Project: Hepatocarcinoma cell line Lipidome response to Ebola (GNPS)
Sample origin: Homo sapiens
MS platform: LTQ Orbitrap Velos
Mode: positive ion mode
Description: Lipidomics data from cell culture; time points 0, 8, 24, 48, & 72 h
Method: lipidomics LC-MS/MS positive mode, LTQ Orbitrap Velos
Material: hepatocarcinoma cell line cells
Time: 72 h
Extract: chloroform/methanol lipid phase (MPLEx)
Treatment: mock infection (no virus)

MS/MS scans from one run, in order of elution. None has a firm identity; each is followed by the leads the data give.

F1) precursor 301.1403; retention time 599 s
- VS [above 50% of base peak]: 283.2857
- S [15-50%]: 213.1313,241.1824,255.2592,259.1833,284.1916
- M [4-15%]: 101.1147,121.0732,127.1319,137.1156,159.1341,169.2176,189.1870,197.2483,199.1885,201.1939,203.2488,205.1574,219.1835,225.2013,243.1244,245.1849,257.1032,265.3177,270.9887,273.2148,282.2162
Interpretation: Ion formula C16H22NaO4+; adduct and structure open. Another ion of the same compound would help confirm this. Much of the strong signal is not assigned to this ion.

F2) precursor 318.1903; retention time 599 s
- VS [above 50% of base peak]: 99.0439 [C5H7O2+]
- S [15-50%]: 97.0646 [C6H9O+],115.0752 [C6H11O2+],157.0859 [C8H13O3+]
- M [4-15%]: 95.0851 [C7H11+],101.0593 [C5H9O2+],109.0648 [C7H9O+],109.1007 [C8H13+],111.0805 [C7H11O+],113.0598 [C6H9O2+],123.0807 [C8H11O+],125.0594 [C7H9O2+],137.0964 [C9H13O+],141.0912 [C8H13O2+],145.0495 [C6H9O4+],169.0866 [C9H13O3+]
Interpretation: Likely formula C15H24O6 ([M+NH4]+, ion C15H28NO6+). Confidence 0.88.
Structure candidates for C15H24O6 [M+NH4]+, most likely first: CC=COC1C(C2COC(C)(C)O2)OC2OC(C)(C)OC21 (11%) | other (89%)

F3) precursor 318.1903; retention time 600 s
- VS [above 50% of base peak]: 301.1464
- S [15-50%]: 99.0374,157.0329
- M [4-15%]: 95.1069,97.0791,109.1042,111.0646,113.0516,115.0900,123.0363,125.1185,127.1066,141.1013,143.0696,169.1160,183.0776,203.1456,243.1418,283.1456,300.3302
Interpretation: Ion formula C15H28NO6+; adduct and structure open. A better scan would help confirm this. Much of the strong signal is not assigned to this ion.

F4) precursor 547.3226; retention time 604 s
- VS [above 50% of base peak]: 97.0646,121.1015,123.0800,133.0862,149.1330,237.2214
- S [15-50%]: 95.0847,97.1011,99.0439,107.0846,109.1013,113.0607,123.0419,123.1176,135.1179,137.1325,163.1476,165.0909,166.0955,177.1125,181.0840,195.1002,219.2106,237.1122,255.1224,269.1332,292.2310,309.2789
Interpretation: By mass alone: 163.1476 C12H19+, 149.1330 C11H17+, 137.1325 C10H17+, 133.0862 C6H13O3+, 123.0800 C8H11O+, 121.1015 C9H13+, 109.1013 C8H13+, 99.0439 C5H7O2+, 97.1011 C7H13+, 97.0646 C6H9O+.

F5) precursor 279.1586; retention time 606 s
- VS [above 50% of base peak]: 149.0234 [C8H5O3+]
- S [15-50%]: 279.1565 [C16H23O4+ precursor]
- M [4-15%]: 121.1014 [C9H13+],123.0803 [C8H11O+],137.0963 [C9H13O+],149.1333 [C11H17+],151.1117 [C10H15O+],191.1053,221.1180 [C13H17O3+],261.1482 [C16H21O3+],261.1861,261.2216
Interpretation: Likely formula C16H22O4 ([M+H]+, ion C16H23O4+). Confidence 1.00.
Structure candidates for C16H22O4 [M+H]+, most likely first: Dibutyl phthalate, CCCCOC(=O)c1ccccc1C(=O)OCCCC (20%) | Octyl hydrogen phthalate, CCCCCCCCOC(=O)c1ccccc1C(=O)O (4%) | Diisobutyl phthalate, CC(C)COC(=O)c1ccccc1C(=O)OCC(C)C (3%) | other (73%)

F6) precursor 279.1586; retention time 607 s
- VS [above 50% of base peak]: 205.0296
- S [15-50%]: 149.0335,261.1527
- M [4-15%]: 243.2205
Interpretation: Ion formula C16H23O4+; adduct and structure open. A better scan would help confirm this. Much of the strong signal is not assigned to this ion.

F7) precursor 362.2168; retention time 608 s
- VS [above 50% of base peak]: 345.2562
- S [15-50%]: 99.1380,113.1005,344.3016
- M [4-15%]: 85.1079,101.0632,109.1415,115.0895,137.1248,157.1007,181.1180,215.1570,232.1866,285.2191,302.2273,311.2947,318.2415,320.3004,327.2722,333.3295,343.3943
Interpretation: Ion formula C17H32NO7+; adduct and structure open. A better scan would help confirm this. Much of the strong signal is not assigned to this ion.

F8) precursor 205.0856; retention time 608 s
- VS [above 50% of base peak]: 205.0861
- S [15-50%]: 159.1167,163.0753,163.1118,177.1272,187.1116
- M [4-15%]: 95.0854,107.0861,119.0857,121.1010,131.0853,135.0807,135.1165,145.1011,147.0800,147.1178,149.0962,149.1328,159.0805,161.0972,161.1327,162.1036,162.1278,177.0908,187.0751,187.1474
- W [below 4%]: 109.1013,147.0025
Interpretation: Ion formula probably C12H13O3+. A better scan would help confirm this.

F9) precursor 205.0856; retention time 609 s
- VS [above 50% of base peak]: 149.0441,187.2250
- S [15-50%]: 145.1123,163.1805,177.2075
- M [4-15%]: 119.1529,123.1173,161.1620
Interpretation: Ion formula probably C12H13O3+. A better scan would help confirm this. Much of the strong signal is not assigned to this ion.

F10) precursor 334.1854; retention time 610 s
- VS [above 50% of base peak]: 97.0646 [C6H9O+],99.0441 [C5H7O2+],113.0592 [C6H9O2+],115.0750 [C6H11O2+],119.0859 [C9H11+],123.0804 [C8H11O+],316.1927
- S [15-50%]: 101.0600 [C5H9O2+],109.0648 [C7H9O+],120.0885,131.0707 [C6H11O3+],136.1024,169.0870,241.2682,292.1478,316.2256
Interpretation: Likely formula C15H24O7 ([M+NH4]+, ion C15H28NO7+). A better scan would help confirm this. Confidence 0.74.

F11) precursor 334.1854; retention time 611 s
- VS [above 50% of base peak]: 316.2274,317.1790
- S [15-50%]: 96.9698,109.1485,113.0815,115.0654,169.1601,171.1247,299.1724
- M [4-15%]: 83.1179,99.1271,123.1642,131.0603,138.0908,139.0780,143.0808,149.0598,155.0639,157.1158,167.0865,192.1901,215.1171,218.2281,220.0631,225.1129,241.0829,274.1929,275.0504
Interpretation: Ion formula C15H28NO7+; adduct and structure open. A better scan would help confirm this. Much of the strong signal is not assigned to this ion.

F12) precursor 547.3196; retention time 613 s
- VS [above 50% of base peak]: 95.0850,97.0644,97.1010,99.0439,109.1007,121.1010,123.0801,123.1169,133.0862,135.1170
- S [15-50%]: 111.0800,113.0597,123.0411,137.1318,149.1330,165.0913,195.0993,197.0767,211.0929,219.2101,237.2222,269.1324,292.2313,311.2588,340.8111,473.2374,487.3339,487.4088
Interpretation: By mass alone: 165.0913 C10H13O2+, 149.1330 C11H17+, 137.1318 C10H17+, 135.1170 C10H15+, 133.0862 C6H13O3+, 123.1169 C9H15+, 123.0801 C8H11O+, 121.1010 C9H13+, 113.0597 C6H9O2+, 111.0800 C7H11O+, 109.1007 C8H13+, 99.0439 C5H7O2+, 97.1010 C7H13+, 97.0644 C6H9O+, 95.0850 C7H11+.

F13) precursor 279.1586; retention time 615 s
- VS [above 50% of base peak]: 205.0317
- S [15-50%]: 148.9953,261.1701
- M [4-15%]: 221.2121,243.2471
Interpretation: Ion formula C16H23O4+; adduct and structure open. A better scan would help confirm this. Much of the strong signal is not assigned to this ion.

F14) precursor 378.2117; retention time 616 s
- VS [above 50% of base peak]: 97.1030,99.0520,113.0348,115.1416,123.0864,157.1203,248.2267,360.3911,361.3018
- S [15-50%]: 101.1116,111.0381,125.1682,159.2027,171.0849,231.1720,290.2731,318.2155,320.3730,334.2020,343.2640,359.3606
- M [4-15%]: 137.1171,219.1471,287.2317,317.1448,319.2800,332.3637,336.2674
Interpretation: By mass alone: 113.0348 C4H5N2O2+.

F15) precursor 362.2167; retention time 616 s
- VS [above 50% of base peak]: 97.0646 [C6H9O+],99.0440 [C5H7O2+],101.0595 [C5H9O2+],113.0593 [C6H9O2+],119.0854 [C9H11+],269.3028
- S [15-50%]: 91.0537 [C7H7+],92.0572,111.0798 [C7H11O+],115.0754 [C6H11O2+],120.0888,123.0808 [C8H11O+],131.0709 [C6H11O3+],138.9536,157.0860 [C8H13O3+],231.0094,268.2985
- M [4-15%]: 165.0959,186.0250,202.2544
Interpretation: Ion formula probably C17H32NO7+. Confidence 0.59.

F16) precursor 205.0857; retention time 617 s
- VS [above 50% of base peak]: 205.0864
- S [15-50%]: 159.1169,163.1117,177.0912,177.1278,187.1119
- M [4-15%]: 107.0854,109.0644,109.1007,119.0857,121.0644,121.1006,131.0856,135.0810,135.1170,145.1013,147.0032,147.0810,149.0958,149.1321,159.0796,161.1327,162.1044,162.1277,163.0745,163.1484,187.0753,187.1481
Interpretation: Ion formula probably C12H13O3+. A better scan would help confirm this.

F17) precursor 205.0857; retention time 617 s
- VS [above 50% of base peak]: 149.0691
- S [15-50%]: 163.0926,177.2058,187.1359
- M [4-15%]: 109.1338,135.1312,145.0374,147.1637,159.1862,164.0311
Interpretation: Ion formula probably C12H13O3+. A better scan would help confirm this. Much of the strong signal is not assigned to this ion.

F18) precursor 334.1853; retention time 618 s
- VS [above 50% of base peak]: 97.0644 [C6H9O+],99.0440 [C5H7O2+],101.0594 [C5H9O2+],113.0595 [C6H9O2+],316.1928
- S [15-50%]: 94.1233,95.0850 [C7H11+],115.0749 [C6H11O2+],119.0849 [C9H11+],120.1338,123.0803 [C8H11O+],127.0754 [C7H11O2+],129.1096,131.0705 [C6H11O3+],135.9708,179.0006,182.1624,218.1320,241.2701,274.1785
Interpretation: Likely formula C15H24O7 ([M+NH4]+, ion C15H28NO7+). A better scan would help confirm this. Confidence 0.75.

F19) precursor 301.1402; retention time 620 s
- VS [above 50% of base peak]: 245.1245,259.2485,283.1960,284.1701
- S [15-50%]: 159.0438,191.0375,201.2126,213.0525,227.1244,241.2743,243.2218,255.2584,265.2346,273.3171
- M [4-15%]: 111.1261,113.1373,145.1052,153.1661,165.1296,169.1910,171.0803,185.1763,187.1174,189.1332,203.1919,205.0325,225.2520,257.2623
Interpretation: Ion formula probably C16H22NaO4+. A better scan would help confirm this. Much of the strong signal is not assigned to this ion.
